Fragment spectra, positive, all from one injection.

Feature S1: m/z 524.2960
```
88.0626(70)
93.0684(66) C7H9+
97.1012(151) C7H13+
109.0971(78)
111.1153(117) C8H15+
135.1143(110)
163.1510(69)
184.0726(352)
309.1637(73)
339.2863(999) C21H39O3+
340.2905(167)
354.2994(66) C21H40NO3+
385.1339(61)
467.2029(62)
```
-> Likely formula C24H46NO9P ([M+H]+, ion C24H47NO9P+). Likely class: Glycerophospholipids. Elutes at 400 s.

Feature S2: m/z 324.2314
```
130.0651(59) C9H8N+
132.0802(57) C9H10N+
158.0775(56)
159.0665(999) C10H9NO+•
160.0299(59)
160.0722(94)
172.0757(557)
173.0769(180)
183.0672(94)
185.0809(99)
186.0882(89)
198.0868(143)
200.1077(68)
324.2324(417) C22H30NO+ (precursor)
```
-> Composition C22H30NO+; not identified further. Likely class: Quinolines and derivatives. A better scan would help confirm this. Elutes at 407 s.

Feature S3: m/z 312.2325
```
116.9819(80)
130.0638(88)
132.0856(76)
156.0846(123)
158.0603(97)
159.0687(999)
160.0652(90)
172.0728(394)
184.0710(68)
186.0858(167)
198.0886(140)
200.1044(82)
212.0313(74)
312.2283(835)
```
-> Ion formula probably C21H30NO+. A better scan would help confirm this. Elutes at 409 s.

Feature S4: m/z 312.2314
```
133.1010(53) C10H13+
158.0576(101)
159.0667(999) C10H9NO+•
160.0685(144)
172.0751(532) C11H10NO+
173.0795(129)
183.0713(43)
184.0744(278)
186.0900(77) C12H12NO+
198.0946(98)
200.0969(46)
212.1051(62) C14H14NO+
269.1597(45)
312.2289(422) C21H30NO+ (precursor)
```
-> Likely formula C21H29NO ([M+H]+, ion C21H30NO+). Likely class: Quinolines and derivatives. A better scan would help confirm this. Elutes at 409 s.

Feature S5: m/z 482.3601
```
86.0951(105) C5H12N+
98.9826(26)
104.1055(656) C5H14NO+
105.1085(40)
124.9986(272) C2H6O4P+
181.0262(120)
184.0721(999)
185.0769(80)
240.1011(80)
308.2916(40)
339.2892(205)
340.2941(73)
480.3441(132)
482.3598(315) C24H53NO6P+ (precursor)
```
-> Probably LPC O-16:0, C24H52NO6P, as [M+H]+. Elutes at 414 s.

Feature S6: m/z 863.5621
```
163.1448(126)
184.0683(178)
341.2554(95)
343.2234(90)
530.2122(80)
601.5153(380) C39H69O4+
603.5308(999) C39H71O4+
604.5306(430)
605.5490(597) C39H73O4+
605.6016(121)
606.5513(307)
677.3960(81) C34H62O11P+
752.7429(90)
857.4671(85)
```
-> Likely formula C45H83O13P ([M+H]+, ion C45H84O13P+). Likely class: Glycerophospholipids. Elutes at 417 s.

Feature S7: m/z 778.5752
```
133.0955(60)
184.0713(999)
307.2965(71) C21H39O+
340.2981(153) C24H38N+
361.2792(210)
385.2820(92) C22H42O3P+
387.2954(253)
389.3025(95) C25H41O3+
390.2809(73)
591.5553(77)
592.5466(66)
640.5739(72)
774.5336(61)
775.6406(79)
```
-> Ion formula probably C45H81NO7P+. Elutes at 418 s.

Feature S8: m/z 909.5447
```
168.0437(91)
184.0723(249)
204.0836(98)
283.0177(999)
284.0108(113)
284.0600(91)
365.3127(120)
627.5322(130) C41H71O4+
628.5399(233) C41H72O4+•
629.5464(337)
630.5536(153)
649.5176(202)
651.5093(93)
909.5432(342) C47H83NaO13P+ (precursor)
```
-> Probably PI 38:4, C47H83O13P, as [M+Na]+. Elutes at 425 s.

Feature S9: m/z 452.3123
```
125.0021(24)
127.0468(28)
136.9989(37)
155.0068(53)
184.2019(23)
280.2979(999) C19H38N+
280.8554(23)
281.1427(26)
281.3023(322)
298.3107(336)
378.2755(126) C19H41NO4P+ (C3H6O2 lost)
426.1909(25)
434.3062(29)
452.3124(90) C22H47NO6P+ (precursor)
```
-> Ion formula probably C22H47NO6P+. A better scan would help confirm this. Elutes at 426 s.

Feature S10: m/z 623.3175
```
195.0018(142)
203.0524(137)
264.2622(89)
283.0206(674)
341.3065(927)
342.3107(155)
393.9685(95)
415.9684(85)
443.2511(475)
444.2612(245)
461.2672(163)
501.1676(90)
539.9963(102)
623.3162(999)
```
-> Ion formula probably C27H53NaO12P+. Elutes at 427 s.

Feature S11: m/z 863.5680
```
109.0989(51)
163.1463(73) C12H19+
184.0689(109)
201.1283(52)
208.0012(52)
264.2798(48)
341.2990(98)
601.5198(179)
602.5270(77)
602.5587(68)
603.5332(999) C39H71O4+
604.5386(192)
605.5513(247)
606.5543(324)
```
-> Tentatively the lipid PI 36:2 (C45H83O13P, [M+H]+). A better scan would help confirm this. Elutes at 427 s.

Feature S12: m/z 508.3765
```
95.0836(130)
104.1061(308) C5H14NO+
104.1375(65)
105.1100(63)
121.1016(79)
125.0012(173)
184.0730(999)
241.1025(64)
365.3012(97) C23H41O3+
367.2880(144)
447.2182(81)
466.2326(65)
506.3598(148)
508.3799(245)
```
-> Likely formula C26H54NO6P ([M+H]+, ion C26H55NO6P+). Likely class: Glycerophospholipids. Elutes at 429 s.

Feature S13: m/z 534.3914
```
104.1060(999) C5H14NO+
104.1359(62)
109.0993(143)
123.1131(46)
124.9974(140)
184.0729(728)
185.0802(100)
191.0034(50)
379.3082(43)
391.3230(46)
395.3549(37)
477.2335(81)
498.3389(40)
534.3931(452) C28H57NO6P+ (precursor)
```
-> Tentatively the lipid LPC O-20:2 (C28H56NO6P, [M+H]+). A better scan would help confirm this. Elutes at 432 s.

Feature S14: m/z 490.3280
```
109.0989(117)
135.1129(75)
155.0086(85) C3H8O5P+
216.0018(74)
318.3136(999) C22H40N+
319.3172(285)
320.3208(76)
322.3154(247)
336.3238(422) C22H42NO+
337.3355(150)
353.3074(486)
416.2928(103)
472.3160(138) C25H47NO5P+ (H2O lost)
490.3245(71) C25H49NO6P+ (precursor)
```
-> Tentatively the lipid LPE O-20:3 (C25H48NO6P, [M+H]+). A better scan would help confirm this. Elutes at 435 s.

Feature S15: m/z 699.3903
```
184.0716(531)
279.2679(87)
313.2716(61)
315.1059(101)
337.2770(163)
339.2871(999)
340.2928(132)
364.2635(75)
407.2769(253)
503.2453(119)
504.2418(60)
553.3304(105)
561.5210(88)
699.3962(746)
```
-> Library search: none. Candidate ion formulas, none certain: C41H52FN4O5+ (score 0.41, explains 90%). Mass differences fit C6H10O4 to 553.3304. Elutes at 437 s.

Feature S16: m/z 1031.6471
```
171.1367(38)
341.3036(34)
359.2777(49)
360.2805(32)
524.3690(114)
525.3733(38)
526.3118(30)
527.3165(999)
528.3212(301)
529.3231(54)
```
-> Ion formula probably C52H96NaO18+. Much of the strong signal is not assigned to this ion. Elutes at 444 s.

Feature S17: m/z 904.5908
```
157.1043(121)
184.0743(311)
203.1717(82)
267.1513(91)
283.0196(176) C8H12O9P+
341.3118(222)
342.3180(101)
605.5461(87) C39H73O4+
627.5316(999) C41H71O4+
628.5277(233) C40H70NO4+
629.5370(281)
630.5499(122) C41H74O4+•
649.5365(86) C40H73O6+
902.4655(83)
```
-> Ion formula probably C47H87NO13P+. Elutes at 450 s.

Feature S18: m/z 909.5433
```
184.0741(266)
226.0117(87)
279.2794(96)
283.0204(999)
284.0224(127)
393.0681(95)
606.3458(93)
627.5327(255) C41H71O4+
628.5239(127)
629.5515(168)
649.5085(177)
653.5653(102)
907.6563(86)
909.5372(570) C47H83NaO13P+ (precursor)
```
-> Probably PI 38:4, C47H83O13P, as [M+Na]+. Elutes at 451 s.

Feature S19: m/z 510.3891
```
86.0935(22)
104.1053(825) C5H14NO+
105.1061(40)
124.9964(232)
137.0012(35)
184.0719(999)
185.0781(104)
249.2529(21)
341.2997(135)
367.3280(25)
451.2457(38)
471.2690(20)
492.3720(46)
510.3927(402) C26H57NO6P+ (precursor)
```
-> Likely formula C26H56NO6P ([M+H]+, ion C26H57NO6P+). Likely class: Glycerophospholipids. A better scan would help confirm this. Elutes at 452 s.

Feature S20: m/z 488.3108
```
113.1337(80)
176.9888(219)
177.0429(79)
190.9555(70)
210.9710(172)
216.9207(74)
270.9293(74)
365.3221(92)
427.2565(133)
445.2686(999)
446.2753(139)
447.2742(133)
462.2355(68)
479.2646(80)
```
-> Ion formula probably C23H48NNaO6P+. Elutes at 454 s.

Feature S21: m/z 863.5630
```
184.0725(209)
264.2681(215)
265.2501(101) C18H33O+
341.2987(101)
389.3066(97)
520.5131(185)
601.5151(339) C39H69O4+
602.5233(108) C39H70O4+•
603.5345(999)
604.5401(427)
605.5490(691) C39H73O4+
606.5519(205)
607.5573(88)
845.6123(90)
```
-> Ion formula probably C45H84O13P+. Likely class: Glycerophospholipids. Elutes at 458 s.

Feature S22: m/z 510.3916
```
86.0937(149)
104.1059(342) C5H14NO+
124.9974(144)
165.0881(71)
181.0243(131) C5H10O5P+
184.0722(999)
185.0740(69)
196.0723(61) C6H15NO4P+
240.1019(79)
274.0179(55)
309.0438(64)
404.0751(62)
508.3767(192)
510.3944(176)
```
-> Tentatively the lipid LPC O-18:0 (C26H56NO6P, [M+H]+). Elutes at 459 s.

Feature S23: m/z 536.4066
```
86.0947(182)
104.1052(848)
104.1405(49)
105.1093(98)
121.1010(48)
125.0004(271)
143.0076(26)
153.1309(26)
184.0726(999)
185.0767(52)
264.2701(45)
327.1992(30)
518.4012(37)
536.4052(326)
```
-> Composition C28H59NO6P+; not identified further. A better scan would help confirm this. Elutes at 460 s.

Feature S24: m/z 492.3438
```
81.0730(31)
97.0898(40)
155.0070(91)
196.9598(26)
213.0061(33)
305.1707(31)
320.3291(999) C22H42N+
321.3323(140)
322.3338(79)
338.3385(290) C22H44NO+
339.3438(78)
379.4055(27)
418.3135(70)
474.3240(57)
```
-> Tentatively the lipid LPE O-20:2 (C25H50NO6P, [M+H]+). A better scan would help confirm this. Elutes at 461 s.

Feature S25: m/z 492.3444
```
93.0660(25)
98.9822(47)
109.0950(32)
111.1167(28)
121.0977(28)
155.0078(60)
208.2080(29)
320.3305(999) C22H42N+
321.3333(273)
338.3396(328) C22H44NO+
339.3468(94)
418.3026(63) C22H45NO4P+ (C3H6O2 lost)
474.3282(24)
492.3478(81)
```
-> Probably LPE O-20:2, C25H50NO6P, as [M+H]+. Elutes at 463 s.

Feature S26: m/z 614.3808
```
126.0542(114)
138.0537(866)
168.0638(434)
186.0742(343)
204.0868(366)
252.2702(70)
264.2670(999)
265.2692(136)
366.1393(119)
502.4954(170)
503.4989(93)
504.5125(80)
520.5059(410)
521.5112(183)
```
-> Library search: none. No formula scored well. Small ions: 126.0542 C6H8NO2+. Elutes at 466 s.

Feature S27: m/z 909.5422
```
184.0714(286)
209.1884(77) C14H25O+
283.0162(999) C6H13NaO9P+
284.0196(134)
627.5322(213) C41H71O4+
628.5443(283)
629.5518(190)
630.5463(199)
630.5870(79)
649.5073(138)
651.5368(82)
653.5508(116)
906.7244(91)
909.5460(349) C47H83NaO13P+ (precursor)
```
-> Probably PI 38:4, C47H83O13P, as [M+Na]+. Elutes at 466 s.

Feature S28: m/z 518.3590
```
107.0451(57)
109.1009(61) C8H13+
149.1304(51) C11H17+
155.0121(56)
208.2033(52) C14H26N+
220.2174(51)
257.0774(69)
278.2773(53)
282.2762(49) C18H36NO+
346.3434(999) C24H44N+
347.3548(185)
348.3497(83)
364.3554(247) C24H46NO+
445.3314(57)
```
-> Tentatively the lipid LPE O-22:3 (C27H52NO6P, [M+H]+). A better scan would help confirm this. Elutes at 474 s.

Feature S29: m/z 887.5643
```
184.0733(241)
203.1820(68)
267.2599(60)
267.2782(67)
269.2260(129) C20H29+
283.0201(233)
287.2341(73) C20H31O+
341.3049(396)
343.2629(63)
625.5217(68)
627.5330(999) C41H71O4+
628.5363(379)
629.5504(338)
630.5562(62)
```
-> Tentatively the lipid PI 38:4 (C47H83O13P, [M+H]+). Elutes at 482 s.

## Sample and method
Species: Homo sapiens
Acquired on: maXis
Extract: ethyl acetate and methanol
Clinical group: cystic fibrosis
Method: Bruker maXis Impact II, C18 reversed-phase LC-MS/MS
Material: sputum
Study: Longitudinal CF Sputum Samples
Tags: Cystic Fibrosis
